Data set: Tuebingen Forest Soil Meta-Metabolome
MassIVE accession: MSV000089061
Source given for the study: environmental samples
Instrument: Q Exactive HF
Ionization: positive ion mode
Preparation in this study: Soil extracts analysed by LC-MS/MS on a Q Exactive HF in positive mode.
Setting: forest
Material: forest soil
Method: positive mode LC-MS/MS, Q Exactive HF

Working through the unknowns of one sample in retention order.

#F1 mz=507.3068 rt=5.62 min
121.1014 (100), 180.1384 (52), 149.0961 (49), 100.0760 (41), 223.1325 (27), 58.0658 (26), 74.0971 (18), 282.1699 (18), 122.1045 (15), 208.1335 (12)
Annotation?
By mass alone: 149.0961 C10H13O+, 100.0760 C5H10NO+, 74.0971 C4H12N+.

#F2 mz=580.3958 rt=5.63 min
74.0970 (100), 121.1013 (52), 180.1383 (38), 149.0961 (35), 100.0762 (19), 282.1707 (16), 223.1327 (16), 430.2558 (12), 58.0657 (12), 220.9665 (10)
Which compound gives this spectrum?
Formula candidates: C31H54N3O7+ (score 0.44, explains 65%). By mass alone: 149.0961 C10H13O+, 100.0762 C5H10NO+, 74.0970 C4H12N+.

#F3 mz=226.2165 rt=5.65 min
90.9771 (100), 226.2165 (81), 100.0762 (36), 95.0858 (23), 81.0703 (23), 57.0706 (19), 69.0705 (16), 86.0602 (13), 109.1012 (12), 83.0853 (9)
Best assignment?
C14H28NO+; most likely C14H27NO as [M+H]+. No structure assigned. Confidence 0.72.
Candidates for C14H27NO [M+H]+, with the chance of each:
- Penicimumide, CCCCCCC(C)CC(C)C=CC(N)=O: 0.08
- 2,11-dimethyldodec-2-enamide, CC(=CCCCCCCCC(C)C)C(N)=O: 0.05
- 2-methyl-6-propan-2-yldec-2-enamide, CCCCC(CCC=C(C)C(N)=O)C(C)C: 0.05
- something else: 0.82

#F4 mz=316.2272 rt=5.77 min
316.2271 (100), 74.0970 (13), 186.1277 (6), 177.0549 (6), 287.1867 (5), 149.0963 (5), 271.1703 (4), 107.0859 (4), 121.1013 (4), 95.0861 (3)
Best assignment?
Ion formula probably C20H30NO2+. Confidence 0.88.

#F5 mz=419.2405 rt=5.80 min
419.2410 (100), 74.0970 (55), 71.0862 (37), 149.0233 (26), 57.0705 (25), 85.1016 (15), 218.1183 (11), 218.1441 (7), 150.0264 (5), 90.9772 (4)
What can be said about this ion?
Ion formula probably C22H36NaO6+. Confidence 0.51.

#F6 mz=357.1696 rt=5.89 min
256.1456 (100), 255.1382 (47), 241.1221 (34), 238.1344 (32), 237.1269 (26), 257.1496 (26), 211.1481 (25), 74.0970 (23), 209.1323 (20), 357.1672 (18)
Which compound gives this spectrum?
By mass alone: 74.0970 C4H12N+.

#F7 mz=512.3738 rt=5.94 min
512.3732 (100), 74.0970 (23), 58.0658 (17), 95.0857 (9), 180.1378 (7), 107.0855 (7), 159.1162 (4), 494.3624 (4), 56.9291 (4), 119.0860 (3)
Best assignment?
C32H50NO4+; most likely C32H49NO4 as [M+H]+. No structure assigned. A better scan would help confirm this. Confidence 0.73.
Candidates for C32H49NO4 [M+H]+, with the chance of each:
- CC(=O)OC1CCC2(C)OC(=O)C1(C)C2CCC12C3C(C(C)C)CCC1(C)C1CCC4(CCCC42)N3C1: 0.27
- CC(=O)OC1CC2(C)C(CC(N)C3C4(C)CCC(O)C(C)C4CCC32C)C1=C(C=CC=C(C)C)C(C)=O: 0.04
- something else: 0.69

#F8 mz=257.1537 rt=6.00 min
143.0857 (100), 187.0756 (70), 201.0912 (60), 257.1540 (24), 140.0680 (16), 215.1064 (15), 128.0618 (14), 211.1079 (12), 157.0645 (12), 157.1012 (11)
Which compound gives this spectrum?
Ion formula probably C17H21O2+. Confidence 0.89.

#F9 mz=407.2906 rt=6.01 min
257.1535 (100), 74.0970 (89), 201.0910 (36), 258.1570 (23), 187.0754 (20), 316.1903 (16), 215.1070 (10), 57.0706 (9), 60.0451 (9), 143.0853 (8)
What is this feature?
Ion formula probably C23H39N2O4+. This ion alone may not settle the call. Confidence 0.87.

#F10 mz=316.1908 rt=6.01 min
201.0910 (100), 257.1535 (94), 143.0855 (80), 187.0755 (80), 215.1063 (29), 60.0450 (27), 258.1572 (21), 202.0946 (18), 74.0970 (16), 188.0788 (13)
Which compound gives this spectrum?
C19H26NO3+; most likely C19H25NO3 as [M+H]+. No structure assigned. Confidence 0.83.
Candidates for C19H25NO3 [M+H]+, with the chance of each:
- COc1ccc2c(c1OC)C13CCN(C)C(C2)C1CCC(=O)C3: 0.20
- COc1ccc2c(c1O)C13CCN(C)C(C2)C1CC(C)C(=O)C3: 0.12
- COc1ccc2c(c1O)C13CCN(C)C(C2)C1CCC(=O)C3C: 0.04
- something else: 0.64

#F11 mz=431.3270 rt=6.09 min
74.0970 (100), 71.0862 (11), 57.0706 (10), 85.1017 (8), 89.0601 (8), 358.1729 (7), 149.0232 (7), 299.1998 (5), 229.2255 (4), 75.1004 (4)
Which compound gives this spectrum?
Ion formula probably C26H43N2O3+. This ion alone may not settle the call. Confidence 0.65.

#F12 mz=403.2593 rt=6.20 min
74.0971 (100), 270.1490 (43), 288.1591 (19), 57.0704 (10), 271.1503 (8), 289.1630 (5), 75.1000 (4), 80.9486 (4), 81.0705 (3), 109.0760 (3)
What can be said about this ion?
Formula candidates: C23H35N2O4+ (score 0.70, explains 56%). If right, neutral C23H34N2O4, [M+H]+. By mass alone: 74.0971 C4H12N+, 57.0704 C4H9+.

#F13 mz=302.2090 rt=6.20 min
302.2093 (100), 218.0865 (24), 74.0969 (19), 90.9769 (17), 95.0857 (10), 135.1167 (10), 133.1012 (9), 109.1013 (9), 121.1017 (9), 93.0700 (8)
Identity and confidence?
By mass alone: 135.1167 C10H15+, 95.0857 C7H11+, 74.0969 C4H12N+.

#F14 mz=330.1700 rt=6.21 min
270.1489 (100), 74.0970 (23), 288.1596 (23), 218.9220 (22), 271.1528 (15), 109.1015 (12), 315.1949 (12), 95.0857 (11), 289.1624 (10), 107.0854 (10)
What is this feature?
C19H24NO4+; most likely C19H23NO4 as [M+H]+. No structure assigned. Confidence 0.73.

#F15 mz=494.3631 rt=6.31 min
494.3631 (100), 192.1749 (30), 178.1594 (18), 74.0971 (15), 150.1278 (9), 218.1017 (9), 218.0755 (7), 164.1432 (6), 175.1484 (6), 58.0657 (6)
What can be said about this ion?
Ion formula probably C32H48NO3+. This ion alone may not settle the call. Confidence 0.63.

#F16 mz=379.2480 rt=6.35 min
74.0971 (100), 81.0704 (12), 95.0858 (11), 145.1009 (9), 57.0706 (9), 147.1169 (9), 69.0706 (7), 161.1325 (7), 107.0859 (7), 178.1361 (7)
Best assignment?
Ion formula probably C22H35O5+. Some main peaks are unassigned, so the spectrum may be mixed.

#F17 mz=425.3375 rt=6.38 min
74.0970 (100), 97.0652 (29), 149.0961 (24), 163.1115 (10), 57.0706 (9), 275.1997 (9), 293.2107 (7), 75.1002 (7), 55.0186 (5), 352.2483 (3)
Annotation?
Ion formula probably C24H45N2O4+. This ion alone may not settle the call. Confidence 0.62.

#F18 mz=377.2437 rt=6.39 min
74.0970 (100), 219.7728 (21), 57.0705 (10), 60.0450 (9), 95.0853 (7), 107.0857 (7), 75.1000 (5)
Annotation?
Ion formula probably C21H33N2O4+. This ion alone may not settle the call. Confidence 0.58.

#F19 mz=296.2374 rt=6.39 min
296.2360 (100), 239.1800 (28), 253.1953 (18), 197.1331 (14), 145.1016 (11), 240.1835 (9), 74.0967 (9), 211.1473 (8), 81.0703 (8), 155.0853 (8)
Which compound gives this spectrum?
Formula candidates: C21H30N+ (score 0.57, explains 64%). By mass alone: 145.1016 C11H13+, 81.0703 C6H9+, 74.0967 C4H12N+.

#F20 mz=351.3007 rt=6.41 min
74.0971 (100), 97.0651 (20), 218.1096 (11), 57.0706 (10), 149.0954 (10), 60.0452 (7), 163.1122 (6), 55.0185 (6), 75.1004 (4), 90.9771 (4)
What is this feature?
Ion formula probably C21H39N2O2+. This ion alone may not settle the call. Confidence 0.75.

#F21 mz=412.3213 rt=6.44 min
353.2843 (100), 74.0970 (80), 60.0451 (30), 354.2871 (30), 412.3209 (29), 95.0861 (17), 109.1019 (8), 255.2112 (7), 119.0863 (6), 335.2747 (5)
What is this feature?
By mass alone: 95.0861 C7H11+, 74.0970 C4H12N+.

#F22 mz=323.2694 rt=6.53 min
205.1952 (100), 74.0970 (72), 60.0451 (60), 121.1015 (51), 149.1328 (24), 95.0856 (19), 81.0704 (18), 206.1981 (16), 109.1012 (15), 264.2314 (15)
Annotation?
By mass alone: 149.1328 C11H17+, 95.0856 C7H11+, 74.0970 C4H12N+.

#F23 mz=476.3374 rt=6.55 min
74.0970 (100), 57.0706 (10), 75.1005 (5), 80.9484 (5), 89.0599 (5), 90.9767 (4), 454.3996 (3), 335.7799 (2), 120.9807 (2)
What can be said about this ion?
Ion formula probably C28H46NO5+. Confidence 0.65.

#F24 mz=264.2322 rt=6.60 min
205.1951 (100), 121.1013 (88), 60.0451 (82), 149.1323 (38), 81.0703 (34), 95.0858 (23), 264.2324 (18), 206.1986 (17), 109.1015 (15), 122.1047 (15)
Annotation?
C17H30NO+; most likely C17H29NO as [M+H]+. No structure assigned. Confidence 0.81.

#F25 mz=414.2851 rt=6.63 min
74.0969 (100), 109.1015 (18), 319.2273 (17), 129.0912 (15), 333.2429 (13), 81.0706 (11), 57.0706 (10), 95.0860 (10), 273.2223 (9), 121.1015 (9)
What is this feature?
Ion formula probably C22H40NO6+. Confidence 0.60.

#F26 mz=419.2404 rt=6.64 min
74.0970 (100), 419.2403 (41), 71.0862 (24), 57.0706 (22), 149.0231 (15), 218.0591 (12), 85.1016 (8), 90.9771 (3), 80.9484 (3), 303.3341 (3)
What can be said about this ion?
Ion formula probably C22H36NaO6+.

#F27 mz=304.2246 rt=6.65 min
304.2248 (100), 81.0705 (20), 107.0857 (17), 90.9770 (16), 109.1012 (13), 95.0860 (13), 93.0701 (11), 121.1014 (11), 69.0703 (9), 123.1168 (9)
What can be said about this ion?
By mass alone: 109.1012 C8H13+, 107.0857 C8H11+, 81.0705 C6H9+.

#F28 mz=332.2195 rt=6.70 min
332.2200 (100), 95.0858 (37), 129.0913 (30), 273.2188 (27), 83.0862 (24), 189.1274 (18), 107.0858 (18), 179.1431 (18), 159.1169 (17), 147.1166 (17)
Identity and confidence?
Ion formula probably C18H31NNaO3+. This ion alone may not settle the call. Confidence 0.82.

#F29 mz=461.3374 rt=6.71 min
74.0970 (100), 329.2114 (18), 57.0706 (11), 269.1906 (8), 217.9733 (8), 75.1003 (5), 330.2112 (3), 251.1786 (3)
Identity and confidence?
Ion formula probably C27H45N2O4+. Confidence 0.53.

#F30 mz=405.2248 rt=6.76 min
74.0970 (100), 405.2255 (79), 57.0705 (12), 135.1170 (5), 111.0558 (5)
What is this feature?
Composition C21H34NaO6+; not identified further. A better scan would help confirm this.
